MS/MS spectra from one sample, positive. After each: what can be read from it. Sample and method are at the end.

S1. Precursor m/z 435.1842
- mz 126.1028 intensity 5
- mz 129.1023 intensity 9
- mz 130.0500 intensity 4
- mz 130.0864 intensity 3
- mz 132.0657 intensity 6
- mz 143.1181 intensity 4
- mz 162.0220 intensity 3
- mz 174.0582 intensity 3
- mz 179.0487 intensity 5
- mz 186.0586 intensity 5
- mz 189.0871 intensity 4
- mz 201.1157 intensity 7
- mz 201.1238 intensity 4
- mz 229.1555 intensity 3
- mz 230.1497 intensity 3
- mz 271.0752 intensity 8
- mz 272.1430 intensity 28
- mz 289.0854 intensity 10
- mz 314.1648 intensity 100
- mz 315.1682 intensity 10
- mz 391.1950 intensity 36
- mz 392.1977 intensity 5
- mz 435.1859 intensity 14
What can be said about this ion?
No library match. Formula: undetermined. Precursor loses CO2 to 391.1950. Fragments with one fitting formula: 132.0657 C5H10NO3+, 126.1028 C6H12N3+. RT 38 s.

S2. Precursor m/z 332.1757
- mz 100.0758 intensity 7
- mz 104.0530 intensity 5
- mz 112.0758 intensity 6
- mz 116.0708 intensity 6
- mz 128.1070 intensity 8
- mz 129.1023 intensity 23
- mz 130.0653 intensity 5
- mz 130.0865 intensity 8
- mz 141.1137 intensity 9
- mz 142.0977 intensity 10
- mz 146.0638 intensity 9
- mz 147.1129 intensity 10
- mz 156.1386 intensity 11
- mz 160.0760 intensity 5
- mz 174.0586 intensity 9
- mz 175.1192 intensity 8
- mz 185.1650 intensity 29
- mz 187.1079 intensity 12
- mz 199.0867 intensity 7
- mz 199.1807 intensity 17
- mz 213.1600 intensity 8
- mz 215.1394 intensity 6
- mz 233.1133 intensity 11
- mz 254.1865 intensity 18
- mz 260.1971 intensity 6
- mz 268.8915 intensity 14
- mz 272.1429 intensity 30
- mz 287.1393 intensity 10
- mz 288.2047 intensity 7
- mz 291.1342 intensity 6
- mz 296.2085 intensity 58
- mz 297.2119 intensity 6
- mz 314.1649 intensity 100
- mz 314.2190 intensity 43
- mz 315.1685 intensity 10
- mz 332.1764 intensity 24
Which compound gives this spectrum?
Tentative composition C21H22N3O+. Much of the strong signal is not assigned to this ion. RT 43 s.

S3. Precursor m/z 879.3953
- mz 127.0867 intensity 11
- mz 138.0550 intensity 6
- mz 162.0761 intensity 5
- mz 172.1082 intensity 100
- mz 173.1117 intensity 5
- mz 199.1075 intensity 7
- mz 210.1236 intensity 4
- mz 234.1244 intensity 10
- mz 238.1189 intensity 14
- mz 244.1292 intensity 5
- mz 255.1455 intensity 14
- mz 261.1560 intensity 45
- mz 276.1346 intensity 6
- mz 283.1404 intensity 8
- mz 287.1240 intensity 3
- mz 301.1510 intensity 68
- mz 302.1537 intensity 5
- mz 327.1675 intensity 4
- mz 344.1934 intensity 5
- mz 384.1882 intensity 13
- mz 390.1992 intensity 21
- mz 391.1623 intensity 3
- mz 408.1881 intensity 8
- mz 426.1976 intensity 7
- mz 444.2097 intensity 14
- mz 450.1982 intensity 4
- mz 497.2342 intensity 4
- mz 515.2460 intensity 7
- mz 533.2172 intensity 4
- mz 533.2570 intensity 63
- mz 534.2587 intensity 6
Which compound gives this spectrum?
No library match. Formula: undetermined. Fragments with one fitting formula: 172.1082 C7H14N3O2+, 138.0550 C7H8NO2+, 127.0867 C6H11N2O+. RT 68 s.

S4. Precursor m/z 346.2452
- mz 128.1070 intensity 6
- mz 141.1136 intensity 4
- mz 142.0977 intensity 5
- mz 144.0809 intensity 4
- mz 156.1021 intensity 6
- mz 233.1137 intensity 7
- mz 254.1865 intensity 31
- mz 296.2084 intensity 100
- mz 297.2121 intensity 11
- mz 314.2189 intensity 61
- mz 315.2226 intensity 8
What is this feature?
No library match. Candidate ion formulas, none certain: C15H32N5O4+ 0.20. Precursor loses CH4O to 314.2189. Fragments with one fitting formula: 156.1021 C8H14NO2+, 142.0977 C6H12N3O+, 128.1070 C7H14NO+. RT 81 s.

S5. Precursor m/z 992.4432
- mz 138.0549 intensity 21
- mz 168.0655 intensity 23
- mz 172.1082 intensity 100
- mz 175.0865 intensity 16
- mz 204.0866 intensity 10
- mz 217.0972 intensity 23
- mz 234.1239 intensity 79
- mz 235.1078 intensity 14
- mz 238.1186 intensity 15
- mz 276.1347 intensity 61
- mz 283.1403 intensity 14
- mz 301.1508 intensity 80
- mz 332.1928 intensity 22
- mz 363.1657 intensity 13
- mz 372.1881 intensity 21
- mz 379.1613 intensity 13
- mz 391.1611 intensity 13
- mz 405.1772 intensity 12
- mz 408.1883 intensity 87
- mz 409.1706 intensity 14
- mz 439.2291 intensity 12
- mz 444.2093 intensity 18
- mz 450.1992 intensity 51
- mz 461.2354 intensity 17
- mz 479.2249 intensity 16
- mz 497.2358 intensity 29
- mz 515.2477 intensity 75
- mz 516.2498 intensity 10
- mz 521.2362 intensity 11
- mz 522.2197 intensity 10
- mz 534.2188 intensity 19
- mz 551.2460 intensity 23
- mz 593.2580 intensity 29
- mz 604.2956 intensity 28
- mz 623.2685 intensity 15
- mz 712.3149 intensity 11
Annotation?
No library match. Formula: undetermined. Fragments with one fitting formula: 172.1082 C7H14N3O2+, 168.0655 C8H10NO3+, 138.0549 C7H8NO2+. RT 84 s.

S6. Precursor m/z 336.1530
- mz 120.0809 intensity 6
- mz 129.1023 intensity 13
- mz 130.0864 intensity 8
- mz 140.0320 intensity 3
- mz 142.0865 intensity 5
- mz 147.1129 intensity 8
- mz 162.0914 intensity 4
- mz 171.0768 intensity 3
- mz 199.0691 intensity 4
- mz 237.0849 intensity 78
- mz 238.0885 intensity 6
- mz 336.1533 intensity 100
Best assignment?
Likely formula C14H23N3O5 ([M+Na]+, ion C14H23N3NaO5+). RT 96 s.
Peak assignments: 130.0864 C6H12NO2+ | 142.0865 C7H12NO2+ | 147.1129 C6H15N2O2+ | 162.0914 C10H12NO+ | 199.0691 C6H12N2NaO4+ | 237.0849 C9H14N2NaO4+ | 336.1533 C14H23N3NaO5+ (precursor)

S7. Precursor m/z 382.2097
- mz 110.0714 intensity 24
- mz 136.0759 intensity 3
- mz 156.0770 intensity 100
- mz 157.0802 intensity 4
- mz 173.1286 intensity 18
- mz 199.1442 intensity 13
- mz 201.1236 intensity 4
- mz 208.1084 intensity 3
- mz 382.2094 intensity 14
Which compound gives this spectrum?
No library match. Candidate ion formulas, none certain: C17H28N5O5+ 0.42. Fragments with one fitting formula: 173.1286 C8H17N2O2+, 156.0770 C6H10N3O2+, 110.0714 C5H8N3+. Commonly read as 110.0714 (histidine immonium), though other structures fit. RT 99 s.

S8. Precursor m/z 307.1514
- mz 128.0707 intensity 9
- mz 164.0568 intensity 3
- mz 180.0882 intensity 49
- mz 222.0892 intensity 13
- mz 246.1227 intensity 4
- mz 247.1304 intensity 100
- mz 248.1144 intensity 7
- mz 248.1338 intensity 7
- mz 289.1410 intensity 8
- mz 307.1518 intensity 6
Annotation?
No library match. Formula: undetermined. Precursor loses C2H4O2 to 247.1304. Fragments with one fitting formula: 128.0707 C6H10NO2+. RT 109 s.

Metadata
Source: Variovorax sp. GV035
MS platform: Q Exactive
Study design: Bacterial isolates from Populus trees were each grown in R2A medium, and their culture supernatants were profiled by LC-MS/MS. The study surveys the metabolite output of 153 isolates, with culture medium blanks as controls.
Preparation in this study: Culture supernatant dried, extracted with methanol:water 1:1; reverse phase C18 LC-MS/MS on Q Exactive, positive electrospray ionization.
Extract: methanol-water (1:1)
Material: culture supernatant
Strain: Variovorax sp. GV035
Method: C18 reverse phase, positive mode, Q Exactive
Medium: R2A
Data set: Populus trees 153 microbial isolates
Keywords: Populus tree, Plant-microbiome
MassIVE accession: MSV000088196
